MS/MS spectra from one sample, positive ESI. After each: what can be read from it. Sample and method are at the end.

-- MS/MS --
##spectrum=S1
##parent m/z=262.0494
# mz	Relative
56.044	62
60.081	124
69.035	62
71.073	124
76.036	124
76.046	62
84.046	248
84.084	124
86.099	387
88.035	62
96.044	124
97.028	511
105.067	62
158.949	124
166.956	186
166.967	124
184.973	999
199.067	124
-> By mass alone: 69.035 C4H5O+, 60.081 C3H10N+. Observed at 452 s.

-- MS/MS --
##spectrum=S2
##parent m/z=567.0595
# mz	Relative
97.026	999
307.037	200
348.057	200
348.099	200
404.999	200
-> Ion formula C15H25N2O17P2+; adduct and structure open. Observed at 452 s.

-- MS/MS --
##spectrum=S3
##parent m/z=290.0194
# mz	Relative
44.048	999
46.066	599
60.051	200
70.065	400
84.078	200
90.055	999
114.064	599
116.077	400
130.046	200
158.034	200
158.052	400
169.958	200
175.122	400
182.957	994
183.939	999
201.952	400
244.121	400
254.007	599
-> By mass alone: 90.055 C3H8NO2+, 70.065 C4H8N+, 46.066 C2H8N+. Possible markers: 70.065 (proline immonium). Observed at 455 s.

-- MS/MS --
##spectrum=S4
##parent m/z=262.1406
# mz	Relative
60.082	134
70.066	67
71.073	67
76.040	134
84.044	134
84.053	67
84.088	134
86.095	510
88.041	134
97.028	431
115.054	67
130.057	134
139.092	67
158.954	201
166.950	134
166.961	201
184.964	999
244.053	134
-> By mass alone: 88.041 C3H6NO2+, 84.044 C4H6NO+, 76.040 C2H6NO2+, 70.066 C4H8N+, 60.082 C3H10N+. Observed at 451 s.

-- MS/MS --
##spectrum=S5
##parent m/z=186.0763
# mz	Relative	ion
53.037	329	C4H5+
55.053	219	C4H7+
67.052	219
68.048	219	C4H6N+
69.033	329	C4H5O+
71.076	219
80.047	219
84.046	329
86.096	329	C5H12N+ (C3O4 lost)
96.041	999
97.029	438	C5H5O2+ (C3H7NO2 lost)
98.061	438	C5H8NO+ (C3H4O3 lost)
100.985	329
126.055	329	C6H8NO2+ (C2H4O2 lost)
127.002	329	C5H3O4+ (C3H9N lost)
138.055	994	C7H8NO2+ (CH4O2 lost)
144.059	438
144.075	329
-> Ion formula C8H12NO4+; adduct and structure open. Class: Organooxygen compounds. Another ion of the same compound would help confirm this. Confidence 0.98. Observed at 454 s.

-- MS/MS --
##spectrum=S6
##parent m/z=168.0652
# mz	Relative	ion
45.032	999	C2H5O+
69.035	500	C4H5O+ (C4H5NO2 lost)
95.052	500
96.036	999
-> Ion formula C8H10NO3+; adduct and structure open. A better scan would help confirm this. Confidence 0.97. Observed at 454 s.

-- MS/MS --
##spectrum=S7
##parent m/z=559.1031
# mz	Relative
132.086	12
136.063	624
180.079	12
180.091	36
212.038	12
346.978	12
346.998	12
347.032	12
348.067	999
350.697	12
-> Tentative formulas, best first: C18H25N4NaO13P+ (92% of fragment height). Observed at 452 s.

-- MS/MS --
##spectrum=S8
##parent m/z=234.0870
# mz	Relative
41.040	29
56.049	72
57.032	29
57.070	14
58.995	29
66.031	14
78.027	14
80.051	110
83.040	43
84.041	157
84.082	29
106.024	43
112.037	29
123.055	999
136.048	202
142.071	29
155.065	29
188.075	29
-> Tentative formulas, best first: C11H12N3O3+ (51% of fragment height). Top candidate: [M+H]+ of C11H11N3O3. Under C11H12N3O3+: fragments: 123.055 C6H7N2O+, 80.051 C5H6N+, 56.049 C3H6N+. Observed at 453 s.

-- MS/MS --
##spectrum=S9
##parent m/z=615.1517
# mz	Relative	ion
95.025	13
97.030	13
112.050	999	C4H6N3O+
208.071	13
274.098	13
324.057	423
371.141	13
412.223	13
442.952	13
450.967	13
579.222	13
597.281	13
-> Likely CMP-N-acetyl-beta-neuraminate, CC(=O)NC1C(O)CC(OP(=O)(O)OCC2OC(n3ccc(N)nc3=O)C(O)C2O)(C(=O)O)OC1C(O)C(O)CO (C20H31N4O16P, [M+H]+). Confidence 0.79. Observed at 453 s.
Candidates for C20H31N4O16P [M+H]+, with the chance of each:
  CMP-N-acetyl-beta-neuraminate, CC(=O)NC1C(O)CC(OP(=O)(O)OCC2OC(n3ccc(N)nc3=O)C(O)C2O)(C(=O)O)OC1C(O)C(O)CO (0.79)
  none of these (0.21)

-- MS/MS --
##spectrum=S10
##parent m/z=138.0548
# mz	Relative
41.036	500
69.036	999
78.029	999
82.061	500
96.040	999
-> Ion formula C7H8NO2+; adduct and structure open. Possibly formed in the source. Some main peaks are unassigned, so the spectrum may be mixed. Observed at 454 s.

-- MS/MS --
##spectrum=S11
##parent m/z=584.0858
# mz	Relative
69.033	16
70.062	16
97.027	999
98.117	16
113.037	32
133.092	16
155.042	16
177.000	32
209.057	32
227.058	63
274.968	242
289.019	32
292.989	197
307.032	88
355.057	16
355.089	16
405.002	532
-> Tentatively Uridine diphosphate glucose, O=c1nc(O)ccn1C1OC(COP(=O)(O)OP(=O)(O)OC2OC(CO)C(O)C(O)C2O)C(O)C1O or a related isomer (C15H24N2O17P2, [M+NH4]+). Confidence 0.57. Observed at 451 s.
Candidates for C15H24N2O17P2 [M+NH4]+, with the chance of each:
  Uridine diphosphate glucose, O=c1nc(O)ccn1C1OC(COP(=O)(O)OP(=O)(O)OC2OC(CO)C(O)C(O)C2O)C(O)C1O (0.57)
  none of these (0.43)

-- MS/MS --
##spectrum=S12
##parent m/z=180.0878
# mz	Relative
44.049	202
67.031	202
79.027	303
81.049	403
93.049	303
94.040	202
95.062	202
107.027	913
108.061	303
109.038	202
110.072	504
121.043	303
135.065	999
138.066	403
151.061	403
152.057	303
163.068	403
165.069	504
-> Tentative composition C7H10N5O+. Some main peaks are unassigned, so the spectrum may be mixed. Observed at 452 s.

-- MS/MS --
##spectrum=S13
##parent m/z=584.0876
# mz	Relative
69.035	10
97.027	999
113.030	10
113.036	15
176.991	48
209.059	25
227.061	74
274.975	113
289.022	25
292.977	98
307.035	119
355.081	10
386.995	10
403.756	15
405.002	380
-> Tentatively Uridine diphosphate glucose, O=c1nc(O)ccn1C1OC(COP(=O)(O)OP(=O)(O)OC2OC(CO)C(O)C(O)C2O)C(O)C1O or a related isomer (C15H24N2O17P2, [M+NH4]+). Confidence 0.59. Observed at 452 s.
Candidates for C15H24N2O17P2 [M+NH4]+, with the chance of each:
  Uridine diphosphate glucose, O=c1nc(O)ccn1C1OC(COP(=O)(O)OP(=O)(O)OC2OC(CO)C(O)C(O)C2O)C(O)C1O (0.59)
  none of these (0.41)

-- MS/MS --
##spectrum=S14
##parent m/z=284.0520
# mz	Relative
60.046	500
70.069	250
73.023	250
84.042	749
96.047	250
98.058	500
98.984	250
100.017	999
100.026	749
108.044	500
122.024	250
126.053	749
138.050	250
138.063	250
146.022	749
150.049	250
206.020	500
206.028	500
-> Tentative composition C8H15NO8P+. The spectrum may be mixed. Observed at 455 s.

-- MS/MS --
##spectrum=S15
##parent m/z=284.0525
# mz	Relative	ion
58.991	250
81.030	500
84.078	250
85.025	250
96.041	250
97.027	250	C5H5O2+
98.056	500
100.018	500
103.032	250
108.044	999	C6H6NO+
108.051	250
109.027	999	C6H5O2+
122.030	500
122.983	250	C2H4O4P+
126.060	999
146.017	500
146.038	250
206.021	749	C6H9NO5P+ (C2H6O3 lost)
-> Tentative composition C8H15NO8P+. Confidence 0.70. Observed at 456 s.
Candidates, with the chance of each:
  N-Acetyl-D-Glucosamine 6-Phosphate, CC(=O)NC1C(O)OC(COP(=O)(O)O)C(O)C1O as [M+H-H2O]+ (0.30)
  CC(=O)NC(C=O)C(O)C(O)C(O)COP(=O)(O)O as [M+H-H2O]+ (0.09)
  CC(=O)NC1C(O)OC(CO[P+](=O)[O-])C(O)C1O as [M+H]+ (0.04)
  none of these (0.57)

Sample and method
Species: Homo sapiens
MS platform: ABI Sciex 6600 TripleTOF
Genotype: wild type
Material: Cultured cells
Strain: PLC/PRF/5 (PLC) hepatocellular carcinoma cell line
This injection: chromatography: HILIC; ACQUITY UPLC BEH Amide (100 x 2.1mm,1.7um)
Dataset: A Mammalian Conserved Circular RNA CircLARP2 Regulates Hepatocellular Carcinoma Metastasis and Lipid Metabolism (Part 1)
